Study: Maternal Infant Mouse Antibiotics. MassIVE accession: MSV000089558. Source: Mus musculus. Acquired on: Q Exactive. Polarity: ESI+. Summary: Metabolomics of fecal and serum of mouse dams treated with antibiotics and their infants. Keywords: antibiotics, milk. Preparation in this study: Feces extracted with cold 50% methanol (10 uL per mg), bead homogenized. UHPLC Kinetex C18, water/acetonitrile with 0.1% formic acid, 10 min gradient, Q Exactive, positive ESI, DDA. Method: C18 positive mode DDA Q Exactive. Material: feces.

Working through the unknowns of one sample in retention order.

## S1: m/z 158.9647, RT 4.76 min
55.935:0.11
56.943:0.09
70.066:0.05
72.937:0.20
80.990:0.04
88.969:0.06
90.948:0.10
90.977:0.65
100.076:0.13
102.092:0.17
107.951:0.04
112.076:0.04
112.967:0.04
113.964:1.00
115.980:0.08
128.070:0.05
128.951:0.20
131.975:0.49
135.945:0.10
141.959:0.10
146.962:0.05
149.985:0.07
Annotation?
Reads as inorganic or metal-containing ion. Confidence 0.80.

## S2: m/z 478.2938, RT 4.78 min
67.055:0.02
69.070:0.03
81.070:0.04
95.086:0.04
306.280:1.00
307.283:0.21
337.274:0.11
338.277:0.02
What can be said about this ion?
Tentatively GP-NAE 18:2, CCCCCC=CCC=CCCCCCCCC(=O)NCCOP(=O)(O)OCC(O)CO or a related isomer (C23H44NO7P, [M+H]+). Class: Glycerophospholipids. Confidence 0.67.
Peak assignments: 337.274: C21H37O3+; 306.280: C20H36NO+; 81.070: C6H9+
Candidates for C23H44NO7P [M+H]+, with the chance of each: 0.67 GP-NAE 18:2, CCCCCC=CCC=CCCCCCCCC(=O)NCCOP(=O)(O)OCC(O)CO; 0.33 not listed

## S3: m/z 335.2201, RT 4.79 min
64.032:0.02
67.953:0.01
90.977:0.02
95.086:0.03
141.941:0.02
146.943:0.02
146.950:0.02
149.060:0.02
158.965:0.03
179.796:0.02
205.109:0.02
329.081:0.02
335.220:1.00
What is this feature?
Ion formula probably C18H32NaO4+. This scan alone may not settle the call.

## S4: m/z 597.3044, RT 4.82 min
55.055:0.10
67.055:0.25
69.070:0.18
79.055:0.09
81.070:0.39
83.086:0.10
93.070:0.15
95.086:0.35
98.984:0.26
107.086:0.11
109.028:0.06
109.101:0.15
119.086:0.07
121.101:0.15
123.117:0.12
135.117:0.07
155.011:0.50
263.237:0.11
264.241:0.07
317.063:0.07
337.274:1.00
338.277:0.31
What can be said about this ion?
Tentatively the lipid LPI 18:2 (C27H49O12P, [M+H]+). Confidence 0.58.
Peak assignments: 337.274: C21H37O3+; 317.063: C9H18O10P+; 263.237: C18H31O+; 155.011: C3H8O5P+; 135.117: C10H15+; 123.117: C9H15+; 121.101: C9H13+; 119.086: C9H11+; 109.101: C8H13+; 109.028: C6H5O2+; 107.086: C8H11+; 98.984: H4O4P+; 95.086: C7H11+; 93.070: C7H9+; 83.086: C6H11+; 81.070: C6H9+; 79.055: C6H7+; 69.070: C5H9+; 67.055: C5H7+; 55.055: C4H7+

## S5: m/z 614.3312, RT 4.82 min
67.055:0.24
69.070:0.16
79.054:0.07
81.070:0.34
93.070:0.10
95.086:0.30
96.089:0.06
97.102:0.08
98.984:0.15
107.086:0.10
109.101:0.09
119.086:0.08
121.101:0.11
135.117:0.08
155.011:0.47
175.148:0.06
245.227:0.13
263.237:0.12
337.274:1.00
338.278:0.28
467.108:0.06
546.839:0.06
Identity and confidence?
Tentatively the lipid LPI 18:2 (C27H49O12P, [M+NH4]+). Confidence 0.56.
Peak assignments: 337.274: C21H37O3+; 263.237: C18H31O+; 245.227: C18H29+; 175.148: C13H19+; 155.011: C3H8O5P+; 135.117: C10H15+; 121.101: C9H13+; 119.086: C9H11+; 109.101: C8H13+; 107.086: C8H11+; 98.984: H4O4P+; 97.102: C7H13+; 95.086: C7H11+; 93.070: C7H9+; 81.070: C6H9+; 79.054: C6H7+; 69.070: C5H9+; 67.055: C5H7+

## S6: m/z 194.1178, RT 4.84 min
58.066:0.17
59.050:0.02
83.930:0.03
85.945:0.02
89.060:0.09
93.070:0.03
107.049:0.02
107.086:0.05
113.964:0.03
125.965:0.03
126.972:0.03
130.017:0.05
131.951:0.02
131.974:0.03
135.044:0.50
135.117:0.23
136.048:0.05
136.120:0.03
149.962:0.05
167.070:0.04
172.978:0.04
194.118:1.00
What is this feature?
Ion formula probably C11H16NO2+. Confidence 0.80.
Peak assignments: 194.118: C11H16NO2+ precursor; 135.117: C10H15+ (loss of CHNO2); 135.044: C8H7O2+ (loss of C3H9N); 107.086: C8H11+ (loss of C3H5NO2); 107.049: C7H7O+ (loss of C4H9NO); 93.070: C7H9+; 59.050: C3H7O+; 58.066: C3H8N+
Candidates, with the chance of each: 0.30 (3-carboxyphenyl)methyl-trimethylazanium, C[N+](C)(C)Cc1cccc(C(=O)O)c1 as [M]+; 0.17 (4-carboxyphenyl)methyl-trimethylazanium, C[N+](C)(C)Cc1ccc(C(=O)O)cc1 as [M]+; 0.07 1,3-Benzodioxolylbutanamine, CCC(N)Cc1ccc2c(c1)OCO2 as [M+H]+; 0.46 not listed

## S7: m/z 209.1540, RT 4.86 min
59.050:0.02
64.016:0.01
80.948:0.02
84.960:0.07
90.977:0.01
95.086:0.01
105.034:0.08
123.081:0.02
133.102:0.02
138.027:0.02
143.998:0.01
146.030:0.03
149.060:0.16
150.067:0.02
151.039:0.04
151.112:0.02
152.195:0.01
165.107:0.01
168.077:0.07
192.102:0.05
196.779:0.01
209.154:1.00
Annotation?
Ion formula probably C13H21O2+. The call may need more than this one scan.

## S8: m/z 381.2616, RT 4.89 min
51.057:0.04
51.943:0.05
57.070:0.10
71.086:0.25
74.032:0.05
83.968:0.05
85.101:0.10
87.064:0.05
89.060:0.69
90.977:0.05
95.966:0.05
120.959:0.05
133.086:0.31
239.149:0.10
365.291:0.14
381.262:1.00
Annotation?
Ion formula probably C20H38NaO5+. Another ion of the same compound would help confirm this. Confidence 0.70.
Peak assignments: 381.262: C20H38NaO5+ precursor; 85.101: C6H13+; 71.086: C5H11+; 57.070: C4H9+
